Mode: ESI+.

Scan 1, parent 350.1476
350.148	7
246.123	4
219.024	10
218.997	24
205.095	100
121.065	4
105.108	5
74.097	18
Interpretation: Small ions: 74.097 C4H12N+. Candidate ion formulas, none certain: C18H19F3N3O+ (score 0.19, explains 83%). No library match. It comes off at 3.3 min.

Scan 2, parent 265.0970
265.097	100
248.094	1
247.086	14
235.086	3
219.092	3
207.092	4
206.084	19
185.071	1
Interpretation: Likely Perlolyrine, OCc1ccc(-c2nccc3c2[nH]c2ccccc23)o1 (C16H12N2O2, [M+H]+). (p = 0.74). It comes off at 2.9 min.
Peak assignments: m/z 185.071 C11H9N2O+ loss of C5H4O; m/z 206.084 C14H10N2+•; m/z 207.092 C14H11N2+ loss of C2H2O2; m/z 219.092 C15H11N2+ loss of CH2O2; m/z 235.086 C15H11N2O+ loss of CH2O; m/z 247.086 C16H11N2O+ loss of H2O; m/z 265.097 C16H13N2O2+ (precursor)
Structure candidates for C16H12N2O2 [M+H]+, most likely first: Perlolyrine, OCc1ccc(-c2nccc3c2[nH]c2ccccc23)o1 (0.74); something else (0.26)

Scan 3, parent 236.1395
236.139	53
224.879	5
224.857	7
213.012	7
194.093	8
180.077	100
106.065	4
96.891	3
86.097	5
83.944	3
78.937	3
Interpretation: Ion formula probably C12H18N3O2+. A better scan would help confirm this. (p = 0.76). It comes off at 2.9 min.
Peak assignments: m/z 86.097 C5H12N+; m/z 180.077 C8H10N3O2+ loss of C4H8; m/z 194.093 C9H12N3O2+ loss of C3H6; m/z 236.139 C12H18N3O2+ (precursor)

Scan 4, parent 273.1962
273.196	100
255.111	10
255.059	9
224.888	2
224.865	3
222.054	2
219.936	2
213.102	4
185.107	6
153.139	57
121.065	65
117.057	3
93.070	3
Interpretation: Ion formula probably C17H25N2O+. (p = 0.50). It comes off at 3.0 min.
Peak assignments: m/z 93.070 C7H9+; m/z 121.065 C8H9O+; m/z 153.139 C9H17N2+; m/z 185.107 C12H13N2+ loss of C5H12O; m/z 273.196 C17H25N2O+ (precursor)

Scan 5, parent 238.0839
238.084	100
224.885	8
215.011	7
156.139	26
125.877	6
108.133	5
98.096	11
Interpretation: Composition C13H13NNaO2+; not identified further. Another ion of the same compound would help confirm this. It comes off at 3.0 min.

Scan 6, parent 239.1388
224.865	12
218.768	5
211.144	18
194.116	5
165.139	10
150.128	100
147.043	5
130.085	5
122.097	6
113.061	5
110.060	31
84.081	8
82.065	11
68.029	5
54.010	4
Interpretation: Ion formula probably C12H19N2O3+. (p = 0.80). It comes off at 3.2 min.
Peak assignments: m/z 82.065 C5H8N+; m/z 84.081 C5H10N+; m/z 110.060 C6H8NO+; m/z 122.097 C8H12N+; m/z 130.085 C6H12NO2+; m/z 150.128 C10H16N+ loss of C2H3NO3; m/z 165.139 C10H17N2+ loss of C2H2O3; m/z 211.144 C11H19N2O2+ loss of CO

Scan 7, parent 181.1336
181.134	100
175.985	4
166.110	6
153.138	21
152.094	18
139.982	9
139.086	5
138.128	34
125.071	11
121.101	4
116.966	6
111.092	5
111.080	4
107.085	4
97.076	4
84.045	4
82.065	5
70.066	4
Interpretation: Ion formula probably C10H17N2O+. (p = 0.85). It comes off at 3.1 min.
Peak assignments: m/z 70.066 C4H8N+; m/z 82.065 C5H8N+ loss of C5H9NO; m/z 84.045 C4H6NO+ loss of C6H11N; m/z 97.076 C5H9N2+ loss of C5H8O; m/z 107.085 C8H11+ loss of C2H6N2O; m/z 111.080 C7H11O+ loss of C3H6N2; m/z 111.092 C6H11N2+ loss of C4H6O; m/z 121.101 C9H13+ loss of CH4N2O; m/z 125.071 C6H9N2O+ loss of C4H8; m/z 138.128 C9H16N+ loss of HNCO; m/z 139.086 C7H11N2O+ loss of C3H6; m/z 152.094 C8H12N2O+•; m/z 153.138 C9H17N2+ loss of CO; m/z 166.110 C9H14N2O+•; m/z 181.134 C10H17N2O+ (precursor)

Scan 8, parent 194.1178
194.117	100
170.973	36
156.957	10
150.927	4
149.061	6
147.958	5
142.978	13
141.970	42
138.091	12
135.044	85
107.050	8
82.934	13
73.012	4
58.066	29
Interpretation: Composition C11H16NO2+; not identified further. A better scan would help confirm this. (p = 0.92). It comes off at 3.2 min.
Peak assignments: m/z 58.066 C3H8N+; m/z 107.050 C7H7O+ loss of C4H9NO; m/z 135.044 C8H7O2+ loss of C3H9N; m/z 138.091 C8H12NO+ loss of C3H4O; m/z 194.117 C11H16NO2+ (precursor)

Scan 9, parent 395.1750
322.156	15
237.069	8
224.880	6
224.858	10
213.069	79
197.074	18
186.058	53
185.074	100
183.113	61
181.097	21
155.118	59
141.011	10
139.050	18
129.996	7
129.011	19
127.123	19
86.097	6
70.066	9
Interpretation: Small ions: 155.118 C8H15N2O+, 139.050 C6H7N2O2+, 127.123 C7H15N2+, 70.066 C4H8N+. No confident formula. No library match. It comes off at 3.3 min.

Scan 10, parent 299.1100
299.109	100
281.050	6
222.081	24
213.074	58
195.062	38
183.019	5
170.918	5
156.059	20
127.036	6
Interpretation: Tentatively 3R-[3R-(3R-Hydroxybutyryloxy)-butyryloxy)buteric acid, CC(O)CC(=O)OC(C)CC(=O)OC(C)CC(=O)O (C12H20O7, [M+Na]+). A better scan would help confirm this. (p = 0.65). It comes off at 2.8 min.
Peak assignments: m/z 127.036 C4H8NaO3+; m/z 195.062 C8H12NaO4+; m/z 213.074 C8H14NaO5+ loss of C4H6O2; m/z 299.109 C12H20NaO7+ (precursor)
Structure candidates for C12H20O7 [M+Na]+, most likely first: 3R-[3R-(3R-Hydroxybutyryloxy)-butyryloxy)buteric acid, CC(O)CC(=O)OC(C)CC(=O)OC(C)CC(=O)O (0.65); something else (0.35)

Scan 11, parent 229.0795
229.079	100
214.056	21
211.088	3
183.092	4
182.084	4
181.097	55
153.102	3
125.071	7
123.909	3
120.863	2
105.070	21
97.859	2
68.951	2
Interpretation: Ion formula probably C13H13N2S+. This spectrum alone may not be enough to confirm it. It comes off at 3.3 min.

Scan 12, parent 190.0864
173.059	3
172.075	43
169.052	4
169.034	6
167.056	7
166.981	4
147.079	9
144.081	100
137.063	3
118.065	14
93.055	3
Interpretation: Tentatively 2-hydroxy-1-(1H-indol-3-yl)propan-1-one, CC(O)C(=O)c1c[nH]c2ccccc12 (C11H11NO2, [M+H]+). (p = 0.50). It comes off at 2.8 min.
Peak assignments: m/z 118.065 C8H8N+ loss of C3H4O2; m/z 144.081 C10H10N+ loss of CH2O2; m/z 172.075 C11H10NO+ loss of H2O
Structure candidates for C11H11NO2 [M+H]+, most likely first: 2-hydroxy-1-(1H-indol-3-yl)propan-1-one, CC(O)C(=O)c1c[nH]c2ccccc12 (0.50); something else (0.50)

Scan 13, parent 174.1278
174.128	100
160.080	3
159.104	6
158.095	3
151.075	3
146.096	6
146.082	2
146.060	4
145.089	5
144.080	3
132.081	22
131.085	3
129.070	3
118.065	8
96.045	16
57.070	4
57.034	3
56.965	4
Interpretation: Likely 2,2,4-Trimethyl-1,2-dihydroquinoline, CC1=CC(C)(C)Nc2ccccc21 (C12H15N, [M+H]+). (p = 0.71). It comes off at 3.1 min.
Peak assignments: m/z 57.070 C4H9+; m/z 118.065 C8H8N+ loss of C4H8; m/z 129.070 C10H9+ loss of C2H7N; m/z 131.085 C10H11+ loss of C2H5N; m/z 132.081 C9H10N+ loss of C3H6; m/z 144.080 C10H10N+ loss of C2H6; m/z 145.089 C10H11N+•; m/z 146.096 C10H12N+ loss of C2H4; m/z 159.104 C11H13N+•; m/z 174.128 C12H16N+ (precursor)
Structure candidates for C12H15N [M+H]+, most likely first: 2,2,4-Trimethyl-1,2-dihydroquinoline, CC1=CC(C)(C)Nc2ccccc21 (0.71); something else (0.29)

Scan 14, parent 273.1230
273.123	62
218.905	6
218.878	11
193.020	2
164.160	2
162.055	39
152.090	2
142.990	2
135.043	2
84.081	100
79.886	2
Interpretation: Ion C15H17N2O3+, likely [M+H]+ of C15H16N2O3; structure open. (p = 0.87). It comes off at 2.8 min.
Peak assignments: m/z 84.081 C5H10N+; m/z 162.055 C9H8NO2+; m/z 273.123 C15H17N2O3+ (precursor)

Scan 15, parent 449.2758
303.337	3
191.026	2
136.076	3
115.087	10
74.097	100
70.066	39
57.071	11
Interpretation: Small ions: 115.087 C5H11N2O+, 74.097 C4H12N+. No confident formula. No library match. It comes off at 3.1 min.

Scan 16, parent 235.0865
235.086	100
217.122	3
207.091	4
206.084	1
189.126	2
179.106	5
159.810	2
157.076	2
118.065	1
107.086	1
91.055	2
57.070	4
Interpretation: Ion formula probably C15H11N2O+. A better scan would help confirm this. It comes off at 3.2 min.

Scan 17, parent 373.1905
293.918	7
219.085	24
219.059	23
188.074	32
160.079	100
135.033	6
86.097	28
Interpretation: Ion formula probably C24H25N2O2+. Another ion of the same compound would help confirm this. Much of the strong signal is not assigned to this ion. It comes off at 3.2 min.

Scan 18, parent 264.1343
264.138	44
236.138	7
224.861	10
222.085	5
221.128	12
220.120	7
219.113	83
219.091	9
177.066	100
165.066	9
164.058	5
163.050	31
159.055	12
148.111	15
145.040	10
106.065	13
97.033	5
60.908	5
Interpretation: Ion formula probably C13H18N3O3+. (p = 0.76). It comes off at 2.8 min.
Peak assignments: m/z 106.065 C7H8N+; m/z 145.040 C8H5N2O+; m/z 148.111 C10H14N+; m/z 159.055 C9H7N2O+; m/z 163.050 C8H7N2O2+; m/z 165.066 C8H9N2O2+ loss of C5H9NO; m/z 177.066 C9H9N2O2+ loss of C4H9NO; m/z 219.113 C12H15N2O2+ loss of CH3NO; m/z 221.128 C12H17N2O2+ loss of HNCO

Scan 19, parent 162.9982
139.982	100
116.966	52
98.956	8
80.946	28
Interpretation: Reads as inorganic or metal-containing ion. (p = 0.80). It comes off at 3.4 min.

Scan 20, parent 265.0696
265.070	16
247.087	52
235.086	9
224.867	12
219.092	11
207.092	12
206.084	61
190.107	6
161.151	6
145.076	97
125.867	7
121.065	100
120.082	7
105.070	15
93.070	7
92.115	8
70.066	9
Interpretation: Likely lumichrome, Cc1cc2nc3[nH]c(=O)[nH]c(=O)c3nc2cc1C (C12H10N4O2, [M+Na]+). Class: Pteridines and derivatives. Another ion of the same compound would help confirm this. (p = 0.88). It comes off at 3.0 min.
Peak assignments: m/z 105.070 C8H9+; m/z 121.065 C8H9O+; m/z 145.076 C9H9N2+; m/z 265.070 C12H10N4NaO2+ (precursor)

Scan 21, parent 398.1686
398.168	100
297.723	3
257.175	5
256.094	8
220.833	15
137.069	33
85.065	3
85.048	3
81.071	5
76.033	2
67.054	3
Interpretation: Ion formula probably C19H25N3NaO5+. A better scan would help confirm this. (p = 0.88). It comes off at 3.1 min.
Peak assignments: m/z 67.054 C5H7+; m/z 81.071 C6H9+; m/z 85.065 C5H9O+; m/z 137.069 C5H10N2NaO+; m/z 256.094 C13H15NNaO3+; m/z 398.168 C19H25N3NaO5+ (precursor)

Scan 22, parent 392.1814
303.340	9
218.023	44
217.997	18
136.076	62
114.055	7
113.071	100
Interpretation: Ion formula probably C19H26N3O6+. (p = 0.62). It comes off at 3.1 min.
Peak assignments: m/z 113.071 C5H9N2O+; m/z 114.055 C5H8NO2+; m/z 136.076 C8H10NO+

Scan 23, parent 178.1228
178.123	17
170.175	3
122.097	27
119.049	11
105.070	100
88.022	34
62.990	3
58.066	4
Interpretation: Likely N-Phenethylpropionamide, CCC(=O)NCCc1ccccc1 (C11H15NO, [M+H]+). (p = 0.76). It comes off at 3.2 min.
Peak assignments: m/z 58.066 C3H8N+; m/z 105.070 C8H9+ from *CCc1ccccc1; m/z 119.049 C8H7O+ loss of C3H9N; m/z 122.097 C8H12N+ from *NCCc1ccccc1; m/z 178.123 C11H16NO+ (precursor)
Structure candidates for C11H15NO [M+H]+, most likely first: N-Phenethylpropionamide, CCC(=O)NCCc1ccccc1 (0.76); something else (0.24)

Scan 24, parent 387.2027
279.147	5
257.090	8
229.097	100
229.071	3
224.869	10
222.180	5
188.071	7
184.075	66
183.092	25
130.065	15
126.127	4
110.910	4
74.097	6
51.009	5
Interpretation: Candidate ion formulas, none certain: C20H27N4O4+ (score 0.79, explains 71%). Top candidate: [M+H]+ of C20H26N4O4. Assuming C20H27N4O4+: fragment formulas: 229.097 C13H13N2O2+, 188.071 C11H10NO2+, 184.075 C12H10NO+, 183.092 C12H11N2+, 130.065 C9H8N+, 126.127 C8H16N+, 74.097 C4H12N+. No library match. It comes off at 3.3 min.

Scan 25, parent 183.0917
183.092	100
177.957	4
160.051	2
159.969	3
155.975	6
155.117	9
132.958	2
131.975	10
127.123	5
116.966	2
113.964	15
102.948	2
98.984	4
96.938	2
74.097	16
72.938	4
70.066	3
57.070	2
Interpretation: Composition C12H11N2+; not identified further. Another ion of the same compound would help confirm this. It comes off at 3.1 min.

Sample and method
Species: Escherichia coli
Acquired on: Q Exactive HF
Preparation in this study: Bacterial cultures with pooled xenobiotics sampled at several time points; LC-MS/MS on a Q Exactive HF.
Time: time point 2
Method: Q Exactive HF
Dataset: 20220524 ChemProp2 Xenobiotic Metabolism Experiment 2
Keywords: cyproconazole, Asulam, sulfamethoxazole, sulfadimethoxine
